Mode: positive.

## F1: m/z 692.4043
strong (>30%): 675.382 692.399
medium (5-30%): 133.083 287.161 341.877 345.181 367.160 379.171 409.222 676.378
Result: Composition C30H62NO16+; not identified further. This scan alone may not settle the call. Elutes at 161 s.

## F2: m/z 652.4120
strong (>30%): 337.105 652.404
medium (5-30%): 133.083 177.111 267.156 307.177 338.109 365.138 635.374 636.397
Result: Ion formula probably C28H62NO15+. This scan alone may not settle the call. Elutes at 162 s.

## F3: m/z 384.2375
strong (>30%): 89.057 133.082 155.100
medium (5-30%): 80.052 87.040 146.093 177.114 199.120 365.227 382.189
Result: Composition C18H35NNaO6+; not identified further. Another ion of the same compound would help confirm this. Elutes at 168 s.

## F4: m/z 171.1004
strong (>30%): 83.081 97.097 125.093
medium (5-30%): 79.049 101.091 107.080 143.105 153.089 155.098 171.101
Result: Composition C9H15O3+; not identified further. This scan alone may not settle the call. Some main peaks are unassigned, so the spectrum may be mixed. Elutes at 169 s.

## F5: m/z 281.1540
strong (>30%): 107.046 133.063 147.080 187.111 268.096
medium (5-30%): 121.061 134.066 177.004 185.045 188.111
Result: Ion formula probably C19H21O2+. Some main peaks are unassigned, so the spectrum may be mixed. Elutes at 167 s.

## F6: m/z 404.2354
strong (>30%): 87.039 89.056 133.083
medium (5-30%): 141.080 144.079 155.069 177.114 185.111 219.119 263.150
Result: Ion formula probably C22H34N3O2S+. This spectrum alone may not be enough to confirm it. Elutes at 166 s.
Peak assignments: 219.119 = C14H19S+; 185.111 = C9H17N2S+; 144.079 = C10H10N+

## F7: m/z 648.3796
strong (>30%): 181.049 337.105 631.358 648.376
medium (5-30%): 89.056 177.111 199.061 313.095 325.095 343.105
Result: Ion formula probably C28H58NO15+. This scan alone may not settle the call. Elutes at 158 s.
Peak assignments: 648.376 = C28H58NO15+ (precursor); 337.105 = C20H17O5+; 181.049 = C9H9O4+; 177.111 = C8H17O4+

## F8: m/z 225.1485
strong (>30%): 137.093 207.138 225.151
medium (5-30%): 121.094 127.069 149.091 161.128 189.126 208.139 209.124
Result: Composition C13H21O3+; not identified further. Elutes at 171 s.

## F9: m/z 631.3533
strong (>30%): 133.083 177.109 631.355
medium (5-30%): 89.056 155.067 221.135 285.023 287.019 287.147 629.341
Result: Ion formula probably C28H55O15+. Another ion of the same compound would help confirm this. Elutes at 158 s.

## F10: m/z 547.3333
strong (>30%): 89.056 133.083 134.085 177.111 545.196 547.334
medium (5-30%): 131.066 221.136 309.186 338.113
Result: Composition C24H51O13+; not identified further. This scan alone may not settle the call. Some main peaks are unassigned, so the spectrum may be mixed. Elutes at 157 s.

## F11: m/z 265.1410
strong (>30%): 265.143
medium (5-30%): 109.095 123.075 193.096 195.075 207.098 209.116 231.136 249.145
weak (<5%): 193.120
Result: Ion formula probably C15H21O4+. This scan alone may not settle the call. Elutes at 155 s.

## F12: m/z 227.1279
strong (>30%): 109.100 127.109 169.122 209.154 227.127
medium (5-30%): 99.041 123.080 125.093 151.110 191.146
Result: Ion formula probably C12H19O4+. This scan alone may not settle the call. Some main peaks are unassigned, so the spectrum may be mixed. Elutes at 164 s.

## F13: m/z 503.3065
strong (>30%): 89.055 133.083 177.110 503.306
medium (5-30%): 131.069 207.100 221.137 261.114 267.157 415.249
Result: Best structure, with high confidence: undecaethylene glycol, OCCOCCOCCOCCOCCOCCOCCOCCOCCOCCOCCO (C22H46O12, [M+H]+). Elutes at 153 s.

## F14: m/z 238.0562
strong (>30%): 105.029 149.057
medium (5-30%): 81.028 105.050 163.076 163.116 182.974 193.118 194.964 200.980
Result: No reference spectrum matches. Formula: undetermined. Elutes at 177 s.

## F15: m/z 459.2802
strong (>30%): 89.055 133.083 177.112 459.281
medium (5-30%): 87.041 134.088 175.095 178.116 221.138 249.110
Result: Composition C20H43O11+; not identified further. Some main peaks are unassigned, so the spectrum may be mixed. Elutes at 150 s.

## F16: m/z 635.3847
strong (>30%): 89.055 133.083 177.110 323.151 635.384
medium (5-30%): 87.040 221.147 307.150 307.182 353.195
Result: Ion formula probably C28H59O15+. This scan alone may not settle the call. Elutes at 161 s.

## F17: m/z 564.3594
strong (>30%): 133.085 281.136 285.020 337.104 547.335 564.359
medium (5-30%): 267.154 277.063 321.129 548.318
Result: Ion formula probably C24H54NO13+. This scan alone may not settle the call. Elutes at 157 s.

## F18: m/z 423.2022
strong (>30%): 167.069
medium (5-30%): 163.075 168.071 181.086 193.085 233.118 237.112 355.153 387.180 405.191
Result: [M+H]+ of C22H30O8; best candidate, uncertain: 5,5'-Dimethoxysecoisolariciresinol, COc1cc(CC(CO)C(CO)Cc2cc(OC)c(O)c(OC)c2)cc(OC)c1O. Likely class: Dibenzylbutane lignans. Elutes at 162 s.
Peak assignments: 405.191 = C22H29O7+ (loss of H2O); 387.180 = C22H27O6+ (loss of 2 H2O); 355.153 = C21H23O5+ (loss of CH8O3); 237.112 = C13H17O4+; 233.118 = C14H17O3+; 193.085 = C11H13O3+; 181.086 = C10H13O3+; 167.069 = C9H11O3+; 163.075 = C10H11O2+
Structure candidates for C22H30O8 [M+H]+, most likely first: 5,5'-Dimethoxysecoisolariciresinol, COc1cc(CC(CO)C(CO)Cc2cc(OC)c(O)c(OC)c2)cc(OC)c1O, p=0.57; none of these, p=0.43

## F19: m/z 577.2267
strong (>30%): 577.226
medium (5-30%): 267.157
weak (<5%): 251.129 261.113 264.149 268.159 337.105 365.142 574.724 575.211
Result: C27H38NaO12+; most likely C27H38O12 as [M+Na]+. No structure assigned. Another ion of the same compound would help confirm this. Elutes at 162 s.
Peak assignments: 577.226 = C27H38NaO12+ (precursor); 337.105 = C18H18NaO5+; 261.113 = C15H17O4+; 251.129 = C14H19O4+

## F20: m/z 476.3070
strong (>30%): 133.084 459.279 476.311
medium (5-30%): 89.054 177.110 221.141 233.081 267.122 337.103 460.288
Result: Likely decaethylene glycol, OCCOCCOCCOCCOCCOCCOCCOCCOCCOCCO (C20H42O11, [M+NH4]+). This scan alone may not settle the call. Elutes at 151 s.
Peak assignments: 459.279 = C20H43O11+ (loss of NH3); 233.081 = C13H13O4+; 177.110 = C8H17O4+ from *CCOCCOCCOCCO; 133.084 = C6H13O3+ from *CCOCCOCCO
Structure candidates for C20H42O11 [M+NH4]+, most likely first: decaethylene glycol, OCCOCCOCCOCCOCCOCCOCCOCCOCCOCCO, p=0.79; COC(COCCOCCOCCOCCOCCOCCOCCOCCO)OC, p=0.03; none of these, p=0.18

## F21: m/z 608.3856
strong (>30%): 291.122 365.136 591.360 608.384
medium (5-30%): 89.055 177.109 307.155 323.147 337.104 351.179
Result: Composition C26H58NO14+; not identified further. This scan alone may not settle the call. Elutes at 159 s.

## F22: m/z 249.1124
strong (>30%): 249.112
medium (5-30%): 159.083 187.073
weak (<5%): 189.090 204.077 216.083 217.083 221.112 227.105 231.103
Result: Composition C14H17O4+; not identified further. Elutes at 151 s.

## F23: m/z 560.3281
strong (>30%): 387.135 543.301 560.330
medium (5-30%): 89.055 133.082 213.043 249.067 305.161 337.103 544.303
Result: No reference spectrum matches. Formula: undetermined. Neutral losses: NH3 to 543.301. Elutes at 152 s.

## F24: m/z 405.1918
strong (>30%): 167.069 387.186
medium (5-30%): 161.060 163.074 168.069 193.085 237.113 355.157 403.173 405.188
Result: C22H29O7+; most likely C22H28O7 as [M+H]+. No structure assigned. Elutes at 162 s.
Peak assignments: 405.188 = C22H29O7+ (precursor); 237.113 = C13H17O4+; 193.085 = C11H13O3+; 167.069 = C9H11O3+; 163.074 = C10H11O2+; 161.060 = C10H9O2+
Structure candidates, most likely first: 5,5'-Dimethoxysecoisolariciresinol, COc1cc(CC(CO)C(CO)Cc2cc(OC)c(O)c(OC)c2)cc(OC)c1O as [M+H-H2O]+, p=0.08; COc1cc(CC2COCC2Cc2cc(OC)c(O)c(OC)c2)cc(OC)c1O as [M+H]+ (in silico), p=0.07; COc1cc(CCC(=O)CC(O)CCc2cc(OC)c(O)c(OC)c2)ccc1O as [M+H]+, p=0.04; COc1cc(CCC2CC(O)CC(c3cc(OC)c(O)c(OC)c3)O2)ccc1O as [M+H]+, p=0.04; none of these, p=0.77

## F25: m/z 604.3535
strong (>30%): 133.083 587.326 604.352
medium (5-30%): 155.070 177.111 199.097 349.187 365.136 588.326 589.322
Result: Composition C26H54NO14+; not identified further. This scan alone may not settle the call. Elutes at 155 s.
Peak assignments: 604.352 = C26H54NO14+ (precursor); 588.326 = C25H50NO14+ (loss of CH4); 587.326 = C26H51O14+ (loss of NH3); 199.097 = C10H15O4+; 177.111 = C8H17O4+; 155.070 = C8H11O3+

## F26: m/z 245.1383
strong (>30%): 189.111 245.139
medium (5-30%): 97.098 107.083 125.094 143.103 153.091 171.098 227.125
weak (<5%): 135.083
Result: Ion formula probably C12H21O5+. This scan alone may not settle the call. Elutes at 163 s.
Peak assignments: 245.139 = C12H21O5+ (precursor); 227.125 = C12H19O4+ (loss of H2O); 189.111 = C9H17O4+ (loss of C3H4O); 153.091 = C9H13O2+ (loss of C3H8O3); 125.094 = C8H13O+; 107.083 = C8H11+

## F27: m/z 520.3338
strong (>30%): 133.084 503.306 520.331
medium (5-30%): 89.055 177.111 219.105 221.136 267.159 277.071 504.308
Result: Likely undecaethylene glycol, OCCOCCOCCOCCOCCOCCOCCOCCOCCOCCOCCO (C22H46O12, [M+NH4]+). Elutes at 153 s.
Peak assignments: 520.331 = C22H50NO12+ (precursor); 503.306 = C22H47O12+ (loss of NH3); 267.159 = C15H23O4+; 221.136 = C10H21O5+ from *CCOCCOCCOCCOCCO; 177.111 = C8H17O4+ from *CCOCCOCCOCCO; 133.084 = C6H13O3+ from *CCOCCOCCO
Structure candidates for C22H46O12 [M+NH4]+, most likely first: undecaethylene glycol, OCCOCCOCCOCCOCCOCCOCCOCCOCCOCCOCCO, p=0.82; none of these, p=0.18

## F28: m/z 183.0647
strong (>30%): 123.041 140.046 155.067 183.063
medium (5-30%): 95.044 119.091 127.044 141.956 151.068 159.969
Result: Composition C9H11O4+; not identified further. This scan alone may not settle the call. Elutes at 153 s.

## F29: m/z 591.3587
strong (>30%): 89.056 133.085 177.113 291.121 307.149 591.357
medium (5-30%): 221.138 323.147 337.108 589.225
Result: Ion formula probably C26H55O14+. Likely class: Organooxygen compounds. Elutes at 159 s.
Peak assignments: 591.357 = C26H55O14+ (precursor); 323.147 = C17H23O6+; 291.121 = C16H19O5+; 221.138 = C10H21O5+; 177.113 = C8H17O4+; 133.085 = C6H13O3+

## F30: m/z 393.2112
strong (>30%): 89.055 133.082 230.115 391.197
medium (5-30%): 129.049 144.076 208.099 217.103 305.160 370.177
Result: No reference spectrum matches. Formula: undetermined. Elutes at 164 s.

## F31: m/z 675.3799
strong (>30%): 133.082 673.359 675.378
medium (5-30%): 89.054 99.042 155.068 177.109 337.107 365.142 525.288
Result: Ion formula probably C30H59O16+. Another ion of the same compound would help confirm this. Elutes at 160 s.

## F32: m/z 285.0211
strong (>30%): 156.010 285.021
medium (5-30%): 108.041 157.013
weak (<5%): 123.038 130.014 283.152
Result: Likely Sulfachloropyridazine, Nc1ccc(S(=O)(=O)Nc2ccc(Cl)nn2)cc1 (C10H9ClN4O2S, [M+H]+). Likely class: Benzene and substituted derivatives. Elutes at 158 s.
Peak assignments: 285.021 = C10H10ClN4O2S+ (precursor); 156.010 = C6H6NO2S+ from *S(=O)(=O)c1ccc(N)cc1
Structure candidates for C10H9ClN4O2S [M+H]+, most likely first: Sulfachloropyridazine, Nc1ccc(S(=O)(=O)Nc2ccc(Cl)nn2)cc1, p=0.89; Sulfaclozine, Nc1ccc(S(=O)(=O)Nc2cncc(Cl)n2)cc1, p=0.04; none of these, p=0.07

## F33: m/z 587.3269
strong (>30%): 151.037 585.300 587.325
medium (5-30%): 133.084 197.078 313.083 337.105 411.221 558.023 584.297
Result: Ion formula probably C26H51O14+. This scan alone may not settle the call. Elutes at 156 s.

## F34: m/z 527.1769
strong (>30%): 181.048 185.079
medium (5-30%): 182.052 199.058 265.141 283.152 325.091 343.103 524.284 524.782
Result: Tentatively COc1cc(C(=O)OCC2OC(Oc3cc(OC)c(OC)c(OC)c3)C(O)C(O)C2O)cc(OC)c1O or a related isomer (C24H30O13, [M+H]+). Likely class: Tannins. Elutes at 172 s.
Peak assignments: 343.103 = C15H19O9+; 325.091 = C15H17O8+; 283.152 = C15H23O5+; 265.141 = C15H21O4+; 199.058 = C9H11O5+; 185.079 = C9H13O4+; 181.048 = C9H9O4+
Structure candidates for C24H30O13 [M+H]+, most likely first: COc1cc(C(=O)OCC2OC(Oc3cc(OC)c(OC)c(OC)c3)C(O)C(O)C2O)cc(OC)c1O, p=0.12; COc1cc(OC)c(OC2OC(COC(=O)c3cc(OC)c(O)c(OC)c3)C(O)C(O)C2O)c(OC)c1 (in silico), p=0.04; none of these, p=0.84

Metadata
Source: Homo sapiens
MS platform: maXis
Clinical group: healthy
Material: skin
Title: DrugMetabolism
